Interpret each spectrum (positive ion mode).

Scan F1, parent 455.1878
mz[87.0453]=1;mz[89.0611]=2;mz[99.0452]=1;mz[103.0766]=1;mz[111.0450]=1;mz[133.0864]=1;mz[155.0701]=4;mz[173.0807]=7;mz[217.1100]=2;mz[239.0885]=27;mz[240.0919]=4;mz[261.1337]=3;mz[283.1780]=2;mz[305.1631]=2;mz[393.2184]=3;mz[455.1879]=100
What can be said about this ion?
Tentative composition C20H32NaO10+. Another ion of the same compound would help confirm this. Retention 2.7 min.

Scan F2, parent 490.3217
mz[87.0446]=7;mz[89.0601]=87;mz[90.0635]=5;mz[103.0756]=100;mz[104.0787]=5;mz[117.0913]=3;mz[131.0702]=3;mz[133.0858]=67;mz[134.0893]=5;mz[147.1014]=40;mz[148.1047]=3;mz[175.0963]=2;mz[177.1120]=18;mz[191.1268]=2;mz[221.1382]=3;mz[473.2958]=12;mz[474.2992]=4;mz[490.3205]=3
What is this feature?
Losses from the precursor: NH3 to 473.2958. [M+NH4]+ of C21H44O11, probably COCCOCCOCCOCCOCCOCCOCCOCCOCCOCCO. Likely class: Organooxygen compounds. Retention 2.7 min.
Ranked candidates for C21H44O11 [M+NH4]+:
  COCCOCCOCCOCCOCCOCCOCCOCCOCCOCCO 75%
  none of these 25%

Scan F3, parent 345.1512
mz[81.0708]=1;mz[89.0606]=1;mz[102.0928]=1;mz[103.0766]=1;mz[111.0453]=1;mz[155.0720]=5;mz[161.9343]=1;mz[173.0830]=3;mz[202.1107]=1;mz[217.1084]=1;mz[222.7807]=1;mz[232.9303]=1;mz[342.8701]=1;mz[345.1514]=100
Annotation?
Tentative composition C14H26NaO8+. This scan alone may not settle the call. Retention 2.6 min.

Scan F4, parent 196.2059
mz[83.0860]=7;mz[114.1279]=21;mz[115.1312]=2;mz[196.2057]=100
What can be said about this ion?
[M+H]+ of C13H25N, probably N,N-Dicyclohexylmethylamine, CN(C1CCCCC1)C1CCCCC1. Likely class: Organonitrogen compounds. Retention 2.6 min.
Ranked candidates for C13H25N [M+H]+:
  N,N-Dicyclohexylmethylamine, CN(C1CCCCC1)C1CCCCC1 88%
  N-hept-6-enylcyclohexanamine, C=CCCCCCNC1CCCCC1 5%
  none of these 7%

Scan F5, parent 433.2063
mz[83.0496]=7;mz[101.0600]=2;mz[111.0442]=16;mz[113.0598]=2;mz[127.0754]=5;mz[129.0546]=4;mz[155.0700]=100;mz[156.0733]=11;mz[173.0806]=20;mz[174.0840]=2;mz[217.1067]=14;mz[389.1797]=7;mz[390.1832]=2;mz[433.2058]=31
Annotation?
Ion C18H34NaO10+, likely [M+Na]+ of C18H34O10; structure open. Another ion of the same compound would help confirm this. Retention 2.6 min.

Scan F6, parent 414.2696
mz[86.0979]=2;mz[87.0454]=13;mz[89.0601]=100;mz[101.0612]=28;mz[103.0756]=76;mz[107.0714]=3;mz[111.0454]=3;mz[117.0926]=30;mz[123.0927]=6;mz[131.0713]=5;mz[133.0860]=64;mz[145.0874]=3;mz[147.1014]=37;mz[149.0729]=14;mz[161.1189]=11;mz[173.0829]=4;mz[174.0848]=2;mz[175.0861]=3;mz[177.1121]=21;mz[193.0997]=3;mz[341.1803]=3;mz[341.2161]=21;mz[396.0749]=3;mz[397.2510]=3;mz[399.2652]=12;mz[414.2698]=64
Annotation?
Ion C18H40NO9+, likely [M+NH4]+ of C18H36O9; structure open. This scan alone may not settle the call. Retention 2.7 min.
Ranked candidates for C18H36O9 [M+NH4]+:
  CCOC(=O)CCOCCOCCOCCOCCOCCOCCOC 13%
  COCCOCCOCCOCCOCCOCCOCCOCCC=O 3%
  COCCOCCOCCOCCOCCOCCOCCOCC1CO1 3%
  none of these 81%

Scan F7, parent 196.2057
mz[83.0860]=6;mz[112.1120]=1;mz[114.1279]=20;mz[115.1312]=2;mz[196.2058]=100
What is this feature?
[M+H]+ of C13H25N, probably N,N-Dicyclohexylmethylamine, CN(C1CCCCC1)C1CCCCC1. Likely class: Organonitrogen compounds. Retention 2.7 min.
Ranked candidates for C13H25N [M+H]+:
  N,N-Dicyclohexylmethylamine, CN(C1CCCCC1)C1CCCCC1 88%
  N-hept-6-enylcyclohexanamine, C=CCCCCCNC1CCCCC1 5%
  none of these 7%

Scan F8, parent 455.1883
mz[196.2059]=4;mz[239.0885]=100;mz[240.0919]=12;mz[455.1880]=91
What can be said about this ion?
Tentative composition C20H32NaO10+. Another ion of the same compound would help confirm this. Retention 2.6 min.

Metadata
Sample origin: Homo sapiens
Instrument: Q Exactive
Preparation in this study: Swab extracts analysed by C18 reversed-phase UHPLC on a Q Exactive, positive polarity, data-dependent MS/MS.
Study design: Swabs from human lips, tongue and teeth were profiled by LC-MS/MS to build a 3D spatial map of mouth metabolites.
Method: C18 RP-UHPLC, Q Exactive, positive mode
Material: mouth swab
Dataset: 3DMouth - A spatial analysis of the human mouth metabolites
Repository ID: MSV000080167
